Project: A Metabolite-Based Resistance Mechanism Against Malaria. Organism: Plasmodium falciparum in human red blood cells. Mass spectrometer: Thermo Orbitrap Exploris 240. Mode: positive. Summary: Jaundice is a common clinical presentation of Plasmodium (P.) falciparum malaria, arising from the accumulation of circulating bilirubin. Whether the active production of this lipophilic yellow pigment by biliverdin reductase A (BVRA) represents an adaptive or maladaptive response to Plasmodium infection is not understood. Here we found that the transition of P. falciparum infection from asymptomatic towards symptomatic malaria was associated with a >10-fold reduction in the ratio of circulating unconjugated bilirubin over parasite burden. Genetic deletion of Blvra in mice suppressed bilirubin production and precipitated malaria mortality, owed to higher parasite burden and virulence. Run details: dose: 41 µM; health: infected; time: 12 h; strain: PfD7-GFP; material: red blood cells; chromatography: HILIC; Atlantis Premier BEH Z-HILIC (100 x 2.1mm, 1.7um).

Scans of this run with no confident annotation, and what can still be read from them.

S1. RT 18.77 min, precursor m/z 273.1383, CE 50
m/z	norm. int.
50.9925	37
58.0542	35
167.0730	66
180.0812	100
Tentative composition C19H17N2+. This scan alone may not settle the call.
Annotated peaks: 167.0730 C12H9N+• | 180.0812 C13H10N+ (C6H7N lost)
Ranked candidates for C19H16N2 [M+H]+: N,N'-diphenylbenzenecarboximidamide, c1ccc(N=C(Nc2ccccc2)c2ccccc2)cc1: 0.10 | something else: 0.90

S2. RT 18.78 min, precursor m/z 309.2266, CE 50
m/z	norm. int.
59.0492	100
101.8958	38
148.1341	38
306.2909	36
Tentative composition C15H33O6+. Much of the strong signal is not assigned to this ion.

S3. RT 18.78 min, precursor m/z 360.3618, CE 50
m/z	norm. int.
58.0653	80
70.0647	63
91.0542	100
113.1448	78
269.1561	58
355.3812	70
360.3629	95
[M]+ of C25H46N; a weak lead is Cetalkonium, CCCCCCCCCCCCCCCC[N+](C)(C)Cc1ccccc1 or something close to it. Class: Benzene and substituted derivatives. The spectrum may be mixed.
Annotated peaks: 58.0653 C3H8N+ | 70.0647 C4H8N+ | 91.0542 C7H7+ | 360.3629 C25H46N+ precursor
Ranked candidates for C25H46N [M]+: Cetalkonium, CCCCCCCCCCCCCCCC[N+](C)(C)Cc1ccccc1: 0.61 | something else: 0.39

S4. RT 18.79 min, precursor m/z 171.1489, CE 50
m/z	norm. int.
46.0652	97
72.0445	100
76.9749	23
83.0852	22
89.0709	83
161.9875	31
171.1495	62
[M+H]+ of C9H18N2O, probably 3-Cyclohexyl-1,1-dimethylurea, CN(C)C(=O)NC1CCCCC1. Class: Organic carbonic acids and derivatives.
Annotated peaks: 46.0652 C2H8N+ | 72.0445 C3H6NO+ (C6H13N lost) | 83.0852 C6H11+ (*C1CCCCC1) | 89.0709 C3H9N2O+ (C6H10 lost) | 171.1495 C9H19N2O+ precursor
Ranked candidates for C9H18N2O [M+H]+: 3-Cyclohexyl-1,1-dimethylurea, CN(C)C(=O)NC1CCCCC1: 0.90 | something else: 0.10

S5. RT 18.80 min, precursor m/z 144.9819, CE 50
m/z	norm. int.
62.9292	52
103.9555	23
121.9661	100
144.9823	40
Reads as inorganic or metal-containing ion.

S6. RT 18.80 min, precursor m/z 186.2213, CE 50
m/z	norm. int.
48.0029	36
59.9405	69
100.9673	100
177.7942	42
The ion is C12H28N+. Much of the strong signal is not assigned to this ion. The spectrum may be mixed.

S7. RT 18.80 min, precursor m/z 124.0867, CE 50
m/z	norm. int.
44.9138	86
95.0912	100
The ion is C6H10N3+. This scan alone may not settle the call. The spectrum may be mixed.

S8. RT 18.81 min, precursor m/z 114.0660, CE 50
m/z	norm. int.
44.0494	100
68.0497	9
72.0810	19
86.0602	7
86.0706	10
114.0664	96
[M+H]+ of C4H7N3O, probably Creatinine, CN1CC(=O)NC1=N. Class: Carboxylic acids and derivatives.
Annotated peaks: 44.0494 C2H6N+ (C2H2N2O lost) | 86.0706 C3H8N3+ (CO lost) | 114.0664 C4H8N3O+ precursor
Ranked candidates for C4H7N3O [M+H]+: Creatinine, CN1CC(=O)NC1=N: 0.87 | something else: 0.13

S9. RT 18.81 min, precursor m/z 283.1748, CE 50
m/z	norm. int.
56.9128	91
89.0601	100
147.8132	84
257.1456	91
[M+H]+ of C12H26O7; a weak lead is Hexaethylene glycol, OCCOCCOCCOCCOCCOCCO or something close to it. Much of the strong signal is not assigned to this ion.

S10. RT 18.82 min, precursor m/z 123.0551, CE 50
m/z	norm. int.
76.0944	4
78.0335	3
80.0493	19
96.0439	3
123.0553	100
[M+H]+ of C6H6N2O; best candidate, uncertain: Nicotinamide, NC(=O)c1cccnc1. Class: Pyridines and derivatives.
Annotated peaks: 78.0335 C5H4N+ (CH3NO lost) | 80.0493 C5H6N+ (HNCO lost) | 96.0439 C5H6NO+ (HCN lost) | 123.0553 C6H7N2O+ precursor
Ranked candidates for C6H6N2O [M+H]+: Nicotinamide, NC(=O)c1cccnc1: 0.70 | something else: 0.30

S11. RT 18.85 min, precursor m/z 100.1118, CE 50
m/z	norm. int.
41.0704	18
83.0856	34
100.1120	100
The ion is C6H14N+. This scan alone may not settle the call.
Annotated peaks: 83.0856 C6H11+ (NH3 lost) | 100.1120 C6H14N+ precursor

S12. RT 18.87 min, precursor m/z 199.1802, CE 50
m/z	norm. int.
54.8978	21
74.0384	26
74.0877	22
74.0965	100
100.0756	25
Ion C11H23N2O+, likely [M+H]+ of C11H22N2O; structure open. Class: Organic carbonic acids and derivatives.
Annotated peaks: 74.0965 C4H12N+ | 100.0756 C5H10NO+ (C6H13N lost)
Ranked candidates for C11H22N2O [M+H]+: 3-cyclohexyl-1,1-diethylurea, CCN(CC)C(=O)NC1CCCCC1: 0.37 | something else: 0.63

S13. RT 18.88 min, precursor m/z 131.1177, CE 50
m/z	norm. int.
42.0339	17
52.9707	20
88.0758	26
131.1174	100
Ion C6H15N2O+, likely [M+H]+ of C6H14N2O; structure open. The spectrum may be mixed.
Annotated peaks: 42.0339 C2H4N+ (C4H11NO lost) | 88.0758 C4H10NO+ (C2H5N lost) | 131.1174 C6H15N2O+ precursor

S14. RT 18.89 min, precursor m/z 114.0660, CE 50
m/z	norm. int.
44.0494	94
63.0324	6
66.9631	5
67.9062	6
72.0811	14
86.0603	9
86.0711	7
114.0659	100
[M+H]+ of C4H7N3O, probably Creatinine, CN1CC(=O)NC1=N. Class: Carboxylic acids and derivatives.
Annotated peaks: 44.0494 C2H6N+ (C2H2N2O lost) | 86.0711 C3H8N3+ (CO lost) | 114.0659 C4H8N3O+ precursor
Ranked candidates for C4H7N3O [M+H]+: Creatinine, CN1CC(=O)NC1=N: 0.86 | something else: 0.14

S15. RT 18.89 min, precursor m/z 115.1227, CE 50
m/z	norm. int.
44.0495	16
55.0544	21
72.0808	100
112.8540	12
Ion C6H15N2+, likely [M+H]+ of C6H14N2; structure open.
Annotated peaks: 44.0495 C2H6N+ (C4H9N lost) | 55.0544 C4H7+ (C2H8N2 lost) | 72.0808 C4H10N+ (C2H5N lost)
Ranked candidates for C6H14N2 [M+H]+: 2,4,5-trimethylimidazolidine, CC1NC(C)C(C)N1: 0.05 | 2-methyl-1,3-diazepane, CC1NCCCCN1: 0.04 | N'-ethenylbutane-1,4-diamine, C=CNCCCCN: 0.04 | 2-(aziridin-1-yl)-2-methylpropan-1-amine, CC(C)(CN)N1CC1: 0.03 | something else: 0.84

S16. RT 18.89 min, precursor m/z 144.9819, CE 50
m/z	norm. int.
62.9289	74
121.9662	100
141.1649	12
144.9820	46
Reads as inorganic or metal-containing ion. This scan alone may not settle the call.
